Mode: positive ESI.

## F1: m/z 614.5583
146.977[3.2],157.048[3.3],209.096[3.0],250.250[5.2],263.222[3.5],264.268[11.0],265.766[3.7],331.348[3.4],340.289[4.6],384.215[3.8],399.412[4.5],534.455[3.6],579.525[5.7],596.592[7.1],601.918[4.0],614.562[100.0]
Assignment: Likely inorganic or metal-containing ion. This scan alone may not settle the call. Retention 61.5 min.

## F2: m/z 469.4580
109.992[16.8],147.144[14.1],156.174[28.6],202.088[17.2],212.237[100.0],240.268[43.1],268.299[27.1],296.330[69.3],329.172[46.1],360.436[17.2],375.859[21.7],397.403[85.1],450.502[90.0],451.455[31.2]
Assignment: Best ion formula, uncertain: C30H61O3+. This scan alone may not settle the call. Retention 61.4 min.

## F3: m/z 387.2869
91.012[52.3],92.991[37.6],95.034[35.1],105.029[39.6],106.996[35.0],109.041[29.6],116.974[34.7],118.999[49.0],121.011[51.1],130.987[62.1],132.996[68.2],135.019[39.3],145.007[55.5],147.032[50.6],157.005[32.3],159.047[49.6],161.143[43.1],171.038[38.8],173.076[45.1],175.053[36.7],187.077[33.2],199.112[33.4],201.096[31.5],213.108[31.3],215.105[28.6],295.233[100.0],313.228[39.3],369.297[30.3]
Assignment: Best ion formula, uncertain: C25H39O3+. Much of the strong signal is not assigned to this ion. Retention 61.7 min.

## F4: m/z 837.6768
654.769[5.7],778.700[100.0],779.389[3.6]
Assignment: Ion formula C47H95N2NaO6P+; adduct and structure open. This scan alone may not settle the call. Retention 61.9 min.

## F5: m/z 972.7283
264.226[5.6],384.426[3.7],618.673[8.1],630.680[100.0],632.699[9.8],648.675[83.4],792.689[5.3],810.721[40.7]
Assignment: Ion formula C54H102NO13+; adduct and structure open. This scan alone may not settle the call. Retention 61.8 min.

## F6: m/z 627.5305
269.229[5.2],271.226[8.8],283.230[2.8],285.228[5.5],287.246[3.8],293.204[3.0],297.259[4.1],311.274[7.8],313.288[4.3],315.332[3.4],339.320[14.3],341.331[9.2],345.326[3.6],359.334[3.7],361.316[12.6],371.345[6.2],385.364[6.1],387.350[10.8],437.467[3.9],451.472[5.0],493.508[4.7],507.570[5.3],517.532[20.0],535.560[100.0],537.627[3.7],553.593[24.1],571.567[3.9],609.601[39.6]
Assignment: Best ion formula, uncertain: C41H71O4+. This scan alone may not settle the call. Much of the strong signal is not assigned to this ion. Retention 61.8 min.

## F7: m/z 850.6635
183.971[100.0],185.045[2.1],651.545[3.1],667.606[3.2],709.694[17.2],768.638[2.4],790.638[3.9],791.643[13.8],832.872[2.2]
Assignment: Best ion formula, uncertain: C50H93NO7P+. This scan alone may not settle the call. Retention 61.6 min.

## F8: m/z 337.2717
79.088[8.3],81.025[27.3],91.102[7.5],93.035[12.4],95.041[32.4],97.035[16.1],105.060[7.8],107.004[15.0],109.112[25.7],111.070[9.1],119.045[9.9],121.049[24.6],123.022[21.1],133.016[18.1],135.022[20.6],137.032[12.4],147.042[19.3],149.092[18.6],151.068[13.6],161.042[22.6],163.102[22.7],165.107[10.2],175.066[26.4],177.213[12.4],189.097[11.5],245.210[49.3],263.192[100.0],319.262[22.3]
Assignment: Best ion formula, uncertain: C21H37O3+. Much of the strong signal is not assigned to this ion. Retention 61.8 min.

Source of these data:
Species: Homo sapiens
Mass spectrometer: LTQ Orbitrap Velos
Treatment: MERS-CoV delta16 mutant infection
Time: 24 hours
Material: Calu-3 2B4 cells
Method: lipidomics, positive mode
Project: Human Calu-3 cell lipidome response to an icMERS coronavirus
